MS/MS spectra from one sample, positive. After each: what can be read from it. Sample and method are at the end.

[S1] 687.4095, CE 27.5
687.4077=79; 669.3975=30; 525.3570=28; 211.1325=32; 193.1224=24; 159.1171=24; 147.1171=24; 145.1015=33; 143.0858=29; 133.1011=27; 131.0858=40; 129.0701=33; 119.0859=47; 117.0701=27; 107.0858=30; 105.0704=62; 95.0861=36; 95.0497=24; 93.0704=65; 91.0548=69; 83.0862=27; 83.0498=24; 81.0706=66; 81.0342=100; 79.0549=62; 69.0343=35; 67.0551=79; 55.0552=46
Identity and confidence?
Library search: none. No confident formula. Mass differences fit C6H10O5 to 525.3570. By mass alone: 159.1171 C12H15+, 147.1171 C11H15+, 145.1015 C11H13+, 143.0858 C11H11+, 133.1011 C10H13+, 131.0858 C10H11+, 129.0701 C10H9+, 119.0859 C9H11+, 117.0701 C9H9+, 107.0858 C8H11+, 105.0704 C8H9+, 95.0861 C7H11+, 95.0497 C6H7O+, 93.0704 C7H9+, 91.0548 C7H7+, 83.0862 C6H11+, 83.0498 C5H7O+, 81.0706 C6H9+, 81.0342 C5H5O+, 79.0549 C6H7+. Commonly read as 91.0548 (benzyl or tropylium), though other structures fit.

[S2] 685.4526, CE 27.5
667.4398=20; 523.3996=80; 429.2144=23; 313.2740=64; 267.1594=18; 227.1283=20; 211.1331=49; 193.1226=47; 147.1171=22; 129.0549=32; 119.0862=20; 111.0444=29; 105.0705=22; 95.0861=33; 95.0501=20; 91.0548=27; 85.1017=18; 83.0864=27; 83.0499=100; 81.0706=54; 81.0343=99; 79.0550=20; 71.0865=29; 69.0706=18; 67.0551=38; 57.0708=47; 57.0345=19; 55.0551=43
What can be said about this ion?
Tentative composition C37H65O11+. (p = 0.63).
Assigned peaks: 55.0551 = C4H7+; 57.0345 = C3H5O+; 57.0708 = C4H9+; 67.0551 = C5H7+; 69.0706 = C5H9+; 71.0865 = C5H11+; 79.0550 = C6H7+; 81.0343 = C5H5O+; 81.0706 = C6H9+; 83.0499 = C5H7O+; 83.0864 = C6H11+; 85.1017 = C6H13+; 91.0548 = C7H7+; 95.0501 = C6H7O+; 95.0861 = C7H11+; 105.0705 = C8H9+; 111.0444 = C6H7O2+; 119.0862 = C9H11+; 129.0549 = C6H9O3+; 147.1171 = C11H15+; 193.1226 = C12H17O2+; 211.1331 = C12H19O3+; 227.1283 = C12H19O4+; 267.1594 = C15H23O4+; 313.2740 = C19H37O3+; 429.2144 = C21H33O9+; 523.3996 = C31H55O6+

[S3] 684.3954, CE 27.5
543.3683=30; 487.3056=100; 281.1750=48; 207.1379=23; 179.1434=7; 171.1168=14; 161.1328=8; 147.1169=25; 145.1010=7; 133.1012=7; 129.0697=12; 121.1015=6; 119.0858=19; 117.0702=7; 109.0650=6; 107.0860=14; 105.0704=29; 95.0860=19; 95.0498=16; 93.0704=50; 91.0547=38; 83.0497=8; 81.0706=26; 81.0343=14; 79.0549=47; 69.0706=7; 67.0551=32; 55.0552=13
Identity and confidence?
Ion C35H58NO12+, likely [M+NH4]+ of C35H54O12; structure open. (p = 0.76).
Assigned peaks: 55.0552 = C4H7+; 67.0551 = C5H7+; 69.0706 = C5H9+; 79.0549 = C6H7+; 81.0343 = C5H5O+; 81.0706 = C6H9+; 83.0497 = C5H7O+; 91.0547 = C7H7+; 93.0704 = C7H9+; 95.0498 = C6H7O+; 95.0860 = C7H11+; 105.0704 = C8H9+; 107.0860 = C8H11+; 109.0650 = C7H9O+; 117.0702 = C9H9+; 119.0858 = C9H11+; 121.1015 = C9H13+; 129.0697 = C10H9+; 133.1012 = C10H13+; 145.1010 = C11H13+; 147.1169 = C11H15+; 161.1328 = C12H17+; 171.1168 = C13H15+; 179.1434 = C12H19O+; 207.1379 = C13H19O2+; 281.1750 = C16H25O4+; 487.3056 = C29H43O6+; 543.3683 = C33H51O6+

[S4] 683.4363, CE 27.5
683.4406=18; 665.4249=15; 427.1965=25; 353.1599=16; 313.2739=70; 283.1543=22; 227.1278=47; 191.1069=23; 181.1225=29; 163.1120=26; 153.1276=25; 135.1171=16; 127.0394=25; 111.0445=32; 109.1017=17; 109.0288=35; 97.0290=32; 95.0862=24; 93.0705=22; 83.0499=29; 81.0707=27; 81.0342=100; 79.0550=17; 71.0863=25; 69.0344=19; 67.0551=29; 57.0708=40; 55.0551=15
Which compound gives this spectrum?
Tentative composition C37H63O11+. (p = 0.78).
Assigned peaks: 55.0551 = C4H7+; 57.0708 = C4H9+; 67.0551 = C5H7+; 69.0344 = C4H5O+; 71.0863 = C5H11+; 79.0550 = C6H7+; 81.0342 = C5H5O+; 81.0707 = C6H9+; 83.0499 = C5H7O+; 93.0705 = C7H9+; 95.0862 = C7H11+; 97.0290 = C5H5O2+; 109.0288 = C6H5O2+; 109.1017 = C8H13+; 111.0445 = C6H7O2+; 127.0394 = C6H7O3+; 135.1171 = C10H15+; 153.1276 = C10H17O+; 163.1120 = C11H15O+; 181.1225 = C11H17O2+; 191.1069 = C12H15O2+; 227.1278 = C12H19O4+; 283.1543 = C15H23O5+; 313.2739 = C19H37O3+; 353.1599 = C18H25O7+; 427.1965 = C21H31O9+; 665.4249 = C37H61O10+ (loss of H2O); 683.4406 = C37H63O11+ precursor

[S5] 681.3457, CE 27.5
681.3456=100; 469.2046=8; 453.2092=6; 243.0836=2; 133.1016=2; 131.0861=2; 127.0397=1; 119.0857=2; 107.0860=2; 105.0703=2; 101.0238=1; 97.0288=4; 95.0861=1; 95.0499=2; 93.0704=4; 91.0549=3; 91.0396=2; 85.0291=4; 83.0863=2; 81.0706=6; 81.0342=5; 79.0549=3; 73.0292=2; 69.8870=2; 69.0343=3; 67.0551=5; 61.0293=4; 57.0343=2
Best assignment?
Ion C33H54NaO13+, likely [M+Na]+ of C33H54O13; structure open. (p = 0.79).
Assigned peaks: 57.0343 = C3H5O+; 61.0293 = C2H5O2+; 67.0551 = C5H7+; 69.0343 = C4H5O+; 73.0292 = C3H5O2+; 79.0549 = C6H7+; 81.0342 = C5H5O+; 81.0706 = C6H9+; 83.0863 = C6H11+; 85.0291 = C4H5O2+; 91.0396 = C3H7O3+; 91.0549 = C7H7+; 93.0704 = C7H9+; 95.0499 = C6H7O+; 95.0861 = C7H11+; 97.0288 = C5H5O2+; 101.0238 = C4H5O3+; 105.0703 = C8H9+; 107.0860 = C8H11+; 119.0857 = C9H11+; 127.0397 = C6H7O3+; 131.0861 = C10H11+; 133.1016 = C10H13+; 243.0836 = C9H16NaO6+; 453.2092 = C21H34NaO9+; 469.2046 = C21H34NaO10+; 681.3456 = C33H54NaO13+ precursor

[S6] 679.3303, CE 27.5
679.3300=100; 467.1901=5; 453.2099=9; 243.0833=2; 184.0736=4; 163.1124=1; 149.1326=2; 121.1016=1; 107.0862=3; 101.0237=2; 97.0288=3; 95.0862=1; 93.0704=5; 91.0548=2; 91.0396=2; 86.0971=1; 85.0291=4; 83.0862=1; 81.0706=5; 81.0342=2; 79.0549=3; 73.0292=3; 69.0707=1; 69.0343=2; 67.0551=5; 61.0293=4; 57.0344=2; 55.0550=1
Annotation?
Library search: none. No confident formula. By mass alone: 163.1124 C11H15O+, 149.1326 C11H17+, 121.1016 C9H13+, 107.0862 C8H11+, 101.0237 C4H5O3+, 97.0288 C5H5O2+, 95.0862 C7H11+, 93.0704 C7H9+, 91.0548 C7H7+, 91.0396 C3H7O3+, 86.0971 C5H12N+, 85.0291 C4H5O2+, 83.0862 C6H11+, 81.0706 C6H9+, 81.0342 C5H5O+, 79.0549 C6H7+, 73.0292 C3H5O2+. Commonly read as 91.0548 (benzyl or tropylium), though other structures fit.

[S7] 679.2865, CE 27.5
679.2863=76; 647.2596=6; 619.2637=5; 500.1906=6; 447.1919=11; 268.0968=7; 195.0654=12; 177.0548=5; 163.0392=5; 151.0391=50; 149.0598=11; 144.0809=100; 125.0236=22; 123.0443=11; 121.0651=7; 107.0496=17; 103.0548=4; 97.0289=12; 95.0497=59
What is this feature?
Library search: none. Formula candidates: C36H43N2O11+ 0.23. By mass alone: 144.0809 C10H10N+, 125.0236 C6H5O3+, 123.0443 C7H7O2+, 121.0651 C8H9O+, 107.0496 C7H7O+, 97.0289 C5H5O2+, 95.0497 C6H7O+.

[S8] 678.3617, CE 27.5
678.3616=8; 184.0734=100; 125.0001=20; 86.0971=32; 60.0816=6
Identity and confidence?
Tentative composition C32H57NO12P+. (p = 0.66).
Assigned peaks: 60.0816 = C3H10N+; 86.0971 = C5H12N+; 125.0001 = C2H6O4P+; 184.0734 = C5H15NO4P+; 678.3616 = C32H57NO12P+ precursor

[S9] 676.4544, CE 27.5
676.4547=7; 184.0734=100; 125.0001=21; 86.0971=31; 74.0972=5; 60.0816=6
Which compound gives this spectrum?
Tentative composition C35H67NO9P+.
Assigned peaks: 60.0816 = C3H10N+; 74.0972 = C4H12N+; 86.0971 = C5H12N+; 125.0001 = C2H6O4P+; 184.0734 = C5H15NO4P+; 676.4547 = C35H67NO9P+ precursor

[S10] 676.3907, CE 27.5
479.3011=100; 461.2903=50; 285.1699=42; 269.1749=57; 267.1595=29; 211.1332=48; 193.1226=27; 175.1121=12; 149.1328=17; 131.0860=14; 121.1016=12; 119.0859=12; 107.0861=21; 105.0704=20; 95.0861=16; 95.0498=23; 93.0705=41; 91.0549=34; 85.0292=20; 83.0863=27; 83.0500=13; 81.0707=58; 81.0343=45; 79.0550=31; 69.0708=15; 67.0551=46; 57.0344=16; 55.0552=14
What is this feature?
Ion C33H58NO13+, likely [M+NH4]+ of C33H54O13; structure open. (p = 0.83).
Assigned peaks: 55.0552 = C4H7+; 57.0344 = C3H5O+; 67.0551 = C5H7+; 69.0708 = C5H9+; 79.0550 = C6H7+; 81.0343 = C5H5O+; 81.0707 = C6H9+; 83.0500 = C5H7O+; 83.0863 = C6H11+; 85.0292 = C4H5O2+; 91.0549 = C7H7+; 93.0705 = C7H9+; 95.0498 = C6H7O+; 95.0861 = C7H11+; 105.0704 = C8H9+; 107.0861 = C8H11+; 119.0859 = C9H11+; 121.1016 = C9H13+; 131.0860 = C10H11+; 149.1328 = C11H17+; 175.1121 = C12H15O+; 193.1226 = C12H17O2+; 211.1332 = C12H19O3+; 267.1595 = C15H23O4+; 269.1749 = C15H25O4+; 285.1699 = C15H25O5+; 479.3011 = C27H43O7+

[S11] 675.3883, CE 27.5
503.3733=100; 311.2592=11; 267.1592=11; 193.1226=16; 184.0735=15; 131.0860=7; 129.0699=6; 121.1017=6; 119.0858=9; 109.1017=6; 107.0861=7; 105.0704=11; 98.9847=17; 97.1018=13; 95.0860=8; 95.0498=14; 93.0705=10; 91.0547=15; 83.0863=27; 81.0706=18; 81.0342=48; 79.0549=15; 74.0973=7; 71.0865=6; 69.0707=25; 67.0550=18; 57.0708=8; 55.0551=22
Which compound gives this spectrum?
Tentative composition C34H60O11P+.
Assigned peaks: 55.0551 = C4H7+; 57.0708 = C4H9+; 67.0550 = C5H7+; 69.0707 = C5H9+; 71.0865 = C5H11+; 79.0549 = C6H7+; 81.0342 = C5H5O+; 81.0706 = C6H9+; 83.0863 = C6H11+; 91.0547 = C7H7+; 93.0705 = C7H9+; 95.0498 = C6H7O+; 95.0860 = C7H11+; 97.1018 = C7H13+; 98.9847 = H4O4P+; 105.0704 = C8H9+; 107.0861 = C8H11+; 109.1017 = C8H13+; 119.0858 = C9H11+; 121.1017 = C9H13+; 129.0699 = C10H9+; 131.0860 = C10H11+; 184.0735 = C9H12O4+•; 193.1226 = C12H17O2+; 267.1592 = C15H23O4+; 311.2592 = C19H35O3+; 503.3733 = C31H51O5+

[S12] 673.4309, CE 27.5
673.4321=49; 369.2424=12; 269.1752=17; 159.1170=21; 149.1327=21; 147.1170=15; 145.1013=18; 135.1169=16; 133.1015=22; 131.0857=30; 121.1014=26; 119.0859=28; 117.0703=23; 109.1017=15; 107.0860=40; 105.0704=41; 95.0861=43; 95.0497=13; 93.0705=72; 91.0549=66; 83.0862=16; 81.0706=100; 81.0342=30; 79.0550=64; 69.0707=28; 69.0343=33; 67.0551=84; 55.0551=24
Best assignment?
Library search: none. No confident formula. By mass alone: 159.1170 C12H15+, 149.1327 C11H17+, 147.1170 C11H15+, 145.1013 C11H13+, 135.1169 C10H15+, 133.1015 C10H13+, 131.0857 C10H11+, 121.1014 C9H13+, 119.0859 C9H11+, 117.0703 C9H9+, 109.1017 C8H13+, 107.0860 C8H11+, 105.0704 C8H9+, 95.0861 C7H11+, 95.0497 C6H7O+, 93.0705 C7H9+, 91.0549 C7H7+, 83.0862 C6H11+, 81.0706 C6H9+, 81.0342 C5H5O+, 79.0550 C6H7+. Commonly read as 91.0549 (benzyl or tropylium), though other structures fit.

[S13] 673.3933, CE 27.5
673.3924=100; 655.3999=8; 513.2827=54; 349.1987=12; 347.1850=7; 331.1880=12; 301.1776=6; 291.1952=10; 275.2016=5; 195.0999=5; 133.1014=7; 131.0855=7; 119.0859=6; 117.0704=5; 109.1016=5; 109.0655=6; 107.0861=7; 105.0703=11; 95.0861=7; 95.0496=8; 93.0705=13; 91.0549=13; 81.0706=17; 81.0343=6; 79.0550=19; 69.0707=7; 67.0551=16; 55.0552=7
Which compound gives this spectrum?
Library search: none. No confident formula. By mass alone: 133.1014 C10H13+, 131.0855 C10H11+, 119.0859 C9H11+, 117.0704 C9H9+, 109.1016 C8H13+, 109.0655 C7H9O+, 107.0861 C8H11+, 105.0703 C8H9+, 95.0861 C7H11+, 95.0496 C6H7O+, 93.0705 C7H9+, 91.0549 C7H7+, 81.0706 C6H9+, 81.0343 C5H5O+. Commonly read as 91.0549 (benzyl or tropylium), though other structures fit.

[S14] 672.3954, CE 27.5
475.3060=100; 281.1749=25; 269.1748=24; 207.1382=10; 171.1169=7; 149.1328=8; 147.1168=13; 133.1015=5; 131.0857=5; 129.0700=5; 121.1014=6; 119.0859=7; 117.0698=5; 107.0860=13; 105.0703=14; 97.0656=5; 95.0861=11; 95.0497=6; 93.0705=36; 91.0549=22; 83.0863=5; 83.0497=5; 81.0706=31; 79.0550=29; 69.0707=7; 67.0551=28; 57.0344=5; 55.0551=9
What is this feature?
Ion C34H58NO12+, likely [M+NH4]+ of C34H54O12; structure open. (p = 0.87).
Assigned peaks: 55.0551 = C4H7+; 57.0344 = C3H5O+; 67.0551 = C5H7+; 69.0707 = C5H9+; 79.0550 = C6H7+; 81.0706 = C6H9+; 83.0497 = C5H7O+; 83.0863 = C6H11+; 91.0549 = C7H7+; 93.0705 = C7H9+; 95.0497 = C6H7O+; 95.0861 = C7H11+; 97.0656 = C6H9O+; 105.0703 = C8H9+; 107.0860 = C8H11+; 117.0698 = C9H9+; 119.0859 = C9H11+; 121.1014 = C9H13+; 129.0700 = C10H9+; 131.0857 = C10H11+; 133.1015 = C10H13+; 147.1168 = C11H15+; 149.1328 = C11H17+; 171.1169 = C13H15+; 207.1382 = C13H19O2+; 269.1748 = C15H25O4+; 281.1749 = C16H25O4+; 475.3060 = C28H43O6+

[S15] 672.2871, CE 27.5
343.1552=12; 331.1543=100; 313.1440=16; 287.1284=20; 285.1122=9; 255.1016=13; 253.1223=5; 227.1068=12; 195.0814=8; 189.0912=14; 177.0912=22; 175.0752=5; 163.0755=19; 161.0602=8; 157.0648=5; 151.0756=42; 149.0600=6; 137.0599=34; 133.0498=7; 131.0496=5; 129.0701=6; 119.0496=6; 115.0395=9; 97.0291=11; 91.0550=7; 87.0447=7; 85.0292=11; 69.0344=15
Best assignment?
Ion C31H46NO15+, likely [M+NH4]+ of C31H42O15; structure open. Class: 2-arylbenzofuran flavonoids. (p = 0.99).
Assigned peaks: 69.0344 = C4H5O+; 85.0292 = C4H5O2+; 87.0447 = C4H7O2+; 91.0550 = C7H7+; 97.0291 = C5H5O2+; 115.0395 = C5H7O3+; 119.0496 = C8H7O+; 129.0701 = C10H9+; 131.0496 = C9H7O+; 133.0498 = C5H9O4+; 137.0599 = C8H9O2+; 149.0600 = C9H9O2+; 151.0756 = C9H11O2+; 157.0648 = C11H9O+; 161.0602 = C10H9O2+; 163.0755 = C10H11O2+; 175.0752 = C11H11O2+; 177.0912 = C11H13O2+; 189.0912 = C12H13O2+; 195.0814 = C14H11O+; 227.1068 = C15H15O2+; 253.1223 = C17H17O2+; 255.1016 = C16H15O3+; 285.1122 = C17H17O4+; 287.1284 = C17H19O4+; 313.1440 = C19H21O4+; 331.1543 = C19H23O5+; 343.1552 = C20H23O5+
Chance of each structure for C31H42O15 [M+NH4]+: COc1cc(C2Oc3c(OC)cc(CCCO)cc3C2COC2OC(COC3OCC(O)(CO)C3O)C(O)C(O)C2O)ccc1O, p=13%; something else, p=87%

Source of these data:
Species named by the depositors: Nyssa sinensis
Instrument: Q Exactive
Study: Reference metabolome of Nyssa sinensis, several tissues, redundant spectra removed
